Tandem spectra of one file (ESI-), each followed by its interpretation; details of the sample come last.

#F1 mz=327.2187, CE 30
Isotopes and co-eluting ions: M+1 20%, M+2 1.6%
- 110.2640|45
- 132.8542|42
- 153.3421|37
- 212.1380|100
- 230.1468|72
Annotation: Ion formula probably C18H31O5-. Some main peaks are unassigned, so the spectrum may be mixed. RT 4.2 min.

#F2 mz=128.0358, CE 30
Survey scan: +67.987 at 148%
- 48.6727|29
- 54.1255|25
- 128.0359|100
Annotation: The ion is C5H6NO3-. This scan alone may not settle the call. RT 4.1 min.

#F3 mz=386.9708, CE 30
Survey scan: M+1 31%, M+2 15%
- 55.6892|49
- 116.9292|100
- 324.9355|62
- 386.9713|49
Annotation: Likely inorganic or metal-containing ion. This scan alone may not settle the call. (p = 0.78). RT 4.3 min.

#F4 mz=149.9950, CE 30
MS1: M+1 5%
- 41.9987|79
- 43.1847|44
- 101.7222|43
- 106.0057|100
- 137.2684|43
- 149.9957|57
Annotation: Ion C5N3O3-, likely [M-H]- of C5HN3O3; structure open. RT 4.3 min.

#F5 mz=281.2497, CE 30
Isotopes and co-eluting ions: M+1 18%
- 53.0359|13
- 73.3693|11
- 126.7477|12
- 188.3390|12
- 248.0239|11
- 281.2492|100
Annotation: The ion is C18H33O2-. This scan alone may not settle the call. RT 4.2 min.

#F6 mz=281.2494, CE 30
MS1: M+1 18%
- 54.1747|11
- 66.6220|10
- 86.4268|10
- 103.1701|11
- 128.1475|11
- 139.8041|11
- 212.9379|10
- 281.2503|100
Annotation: The ion is C18H33O2-. This scan alone may not settle the call. RT 4.2 min.

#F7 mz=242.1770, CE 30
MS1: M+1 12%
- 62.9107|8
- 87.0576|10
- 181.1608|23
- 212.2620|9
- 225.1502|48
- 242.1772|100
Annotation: Ion formula probably C13H24NO3-. (p = 0.90). RT 4.2 min.
Chance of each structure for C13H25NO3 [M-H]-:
  Val-C8:0, CCCCCCCC(=O)NC(C(=O)O)C(C)C (0.14)
  N-Undecanoylglycine, CCCCCCCCCCC(=O)NCC(=O)O (0.04)
  not listed (0.82)
Peak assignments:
  181.1608 C12H21O- (loss of CH3NO2)
  225.1502 C13H21O3- (loss of NH3)
  242.1772 C13H24NO3- precursor

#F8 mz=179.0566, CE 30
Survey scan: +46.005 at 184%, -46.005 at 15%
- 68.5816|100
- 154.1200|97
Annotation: The ion is C6H11O6-. This scan alone may not settle the call. Some main peaks are unassigned, so the spectrum may be mixed. RT 4.1 min.

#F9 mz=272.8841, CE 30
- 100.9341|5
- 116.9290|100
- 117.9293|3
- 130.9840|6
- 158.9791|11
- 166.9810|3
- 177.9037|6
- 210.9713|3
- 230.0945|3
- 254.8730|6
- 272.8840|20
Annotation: Likely inorganic or metal-containing ion. (p = 0.80). RT 4.2 min.

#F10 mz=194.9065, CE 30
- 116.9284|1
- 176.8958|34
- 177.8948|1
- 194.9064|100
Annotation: Likely inorganic or metal-containing ion. (p = 0.80). RT 4.1 min.

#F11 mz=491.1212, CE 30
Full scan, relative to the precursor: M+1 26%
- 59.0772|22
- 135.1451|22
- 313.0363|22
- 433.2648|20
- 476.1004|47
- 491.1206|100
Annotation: Ion C23H23O12-, likely [M-H]- of C23H24O12; structure open. RT 4.2 min.

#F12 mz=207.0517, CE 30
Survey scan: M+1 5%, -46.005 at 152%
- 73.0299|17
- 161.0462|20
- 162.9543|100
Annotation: The ion is C7H11O7-. Some main peaks are unassigned, so the spectrum may be mixed. RT 4.1 min.

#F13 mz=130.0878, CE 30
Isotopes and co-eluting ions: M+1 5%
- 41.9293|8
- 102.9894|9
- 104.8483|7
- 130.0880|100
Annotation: The ion is C6H12NO2-. RT 4.2 min.

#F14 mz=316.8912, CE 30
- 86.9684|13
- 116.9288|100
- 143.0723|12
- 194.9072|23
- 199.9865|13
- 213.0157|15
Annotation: Likely inorganic or metal-containing ion. (p = 0.65). RT 4.2 min.

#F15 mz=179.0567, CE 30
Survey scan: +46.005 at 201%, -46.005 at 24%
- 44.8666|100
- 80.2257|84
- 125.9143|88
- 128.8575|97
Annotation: The ion is C6H11O6-. This scan alone may not settle the call. Some main peaks are unassigned, so the spectrum may be mixed. RT 4.3 min.

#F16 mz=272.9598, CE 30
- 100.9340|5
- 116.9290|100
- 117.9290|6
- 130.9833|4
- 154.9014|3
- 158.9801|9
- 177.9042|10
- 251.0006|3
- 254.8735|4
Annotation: Likely inorganic or metal-containing ion. (p = 0.80) The spectrum may be mixed. RT 4.2 min.

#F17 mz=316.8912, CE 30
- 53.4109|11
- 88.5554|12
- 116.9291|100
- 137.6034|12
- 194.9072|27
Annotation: Likely inorganic or metal-containing ion. (p = 0.80). RT 4.2 min.

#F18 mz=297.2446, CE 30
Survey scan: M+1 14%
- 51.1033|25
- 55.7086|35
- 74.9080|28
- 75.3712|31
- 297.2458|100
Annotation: Ion formula probably C18H33O3-. This scan alone may not settle the call. Some main peaks are unassigned, so the spectrum may be mixed. RT 4.2 min.

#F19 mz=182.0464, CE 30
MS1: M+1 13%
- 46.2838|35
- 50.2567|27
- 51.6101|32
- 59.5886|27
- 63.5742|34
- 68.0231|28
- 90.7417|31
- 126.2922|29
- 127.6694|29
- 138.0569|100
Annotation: The ion is C8H8NO4-. This scan alone may not settle the call. Some main peaks are unassigned, so the spectrum may be mixed. RT 4.2 min.

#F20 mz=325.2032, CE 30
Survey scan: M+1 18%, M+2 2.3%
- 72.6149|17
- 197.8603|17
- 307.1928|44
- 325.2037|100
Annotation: Ion formula probably C18H29O5-. This scan alone may not settle the call. (p = 0.85). RT 4.3 min.
Chance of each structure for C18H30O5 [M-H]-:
  CCC=CCC(O)C=CC1C(O)CC(O)C1CCCCC(=O)O (0.10)
  2,3-Dinor-PGE1, CCCCCC(O)C=CC1C(O)CC(=O)C1CCCCC(=O)O (0.06)
  16-E1c-PhytoP, CCC(O)C=CC1C(O)CC(=O)C1CCCCCCCC(=O)O (0.04)
  not listed (0.80)
Peak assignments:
  307.1928 C18H27O4- (loss of H2O)
  325.2037 C18H29O5- precursor

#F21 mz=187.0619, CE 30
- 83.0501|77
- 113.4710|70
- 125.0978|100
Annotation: The ion is C8H11O5-. This scan alone may not settle the call. Some main peaks are unassigned, so the spectrum may be mixed. The spectrum may be mixed. RT 4.2 min.

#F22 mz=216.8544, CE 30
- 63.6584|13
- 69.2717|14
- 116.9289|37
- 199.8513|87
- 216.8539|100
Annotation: Likely inorganic or metal-containing ion. (p = 0.80). RT 4.2 min.

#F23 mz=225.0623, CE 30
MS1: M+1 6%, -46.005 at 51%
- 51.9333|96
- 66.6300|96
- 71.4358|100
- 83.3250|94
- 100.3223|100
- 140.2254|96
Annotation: The ion is C7H13O8-. This scan alone may not settle the call. Some main peaks are unassigned, so the spectrum may be mixed. RT 4.2 min.

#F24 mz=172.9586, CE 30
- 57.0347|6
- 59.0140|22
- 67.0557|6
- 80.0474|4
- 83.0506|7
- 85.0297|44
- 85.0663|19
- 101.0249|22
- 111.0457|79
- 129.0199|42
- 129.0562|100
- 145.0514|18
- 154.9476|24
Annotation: Unknown. The spectrum may be mixed. RT 4.1 min.

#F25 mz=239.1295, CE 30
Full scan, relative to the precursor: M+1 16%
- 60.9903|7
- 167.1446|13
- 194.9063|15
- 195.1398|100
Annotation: Ion C13H19O4-, likely [M-H]- of C13H20O4; structure open. (p = 0.82). RT 4.2 min.
Peak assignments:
  167.1446 C11H19O- (loss of C2O3)
  195.1398 C12H19O2- (loss of CO2)

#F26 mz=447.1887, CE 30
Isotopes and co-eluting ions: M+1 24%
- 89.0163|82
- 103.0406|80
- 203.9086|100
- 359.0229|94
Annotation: Ion formula probably C20H31O11-. This scan alone may not settle the call. Some main peaks are unassigned, so the spectrum may be mixed. RT 4.1 min.

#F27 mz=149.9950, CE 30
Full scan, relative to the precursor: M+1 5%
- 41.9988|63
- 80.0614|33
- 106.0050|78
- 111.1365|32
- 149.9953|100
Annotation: Ion formula probably C5N3O3-. RT 4.2 min.

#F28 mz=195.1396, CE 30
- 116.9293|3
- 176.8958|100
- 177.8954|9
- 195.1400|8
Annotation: The ion is C12H19O2-. Possibly formed in the source. The spectrum may be mixed. RT 4.2 min.

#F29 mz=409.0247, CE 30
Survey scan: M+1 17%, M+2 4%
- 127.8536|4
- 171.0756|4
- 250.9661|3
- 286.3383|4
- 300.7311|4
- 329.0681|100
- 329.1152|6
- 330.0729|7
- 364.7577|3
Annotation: Ion formula probably C17H13O10S-. (p = 0.76). RT 4.3 min.
Chance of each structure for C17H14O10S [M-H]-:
  COc1c(-c2ccc(O)c(OS(=O)(=O)O)c2)oc2cc(O)cc(OC)c2c1=O (0.06)
  COc1ccc(-c2oc3cc(OS(=O)(=O)O)cc(O)c3c(=O)c2O)cc1OC (in silico) (0.05)
  not listed (0.89)
Peak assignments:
  329.0681 C17H13O7- (loss of SO3)

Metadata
Mass spectrometer: Thermo Orbitrap Exploris 120
Preparation in this study: Milk culture extracted with methanol and methyl tert-butyl ether, filtered 0.22 um; reversed-phase UHPLC (HSS T3) on Orbitrap, full scan m/z 70-1050, positive and negative ESI; Compound Discoverer.
Treatment: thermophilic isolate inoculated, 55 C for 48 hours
Method: negative ion mode
Material: sterilized milk culture
Group: thermophile
Strain: isolate DR1
Dataset: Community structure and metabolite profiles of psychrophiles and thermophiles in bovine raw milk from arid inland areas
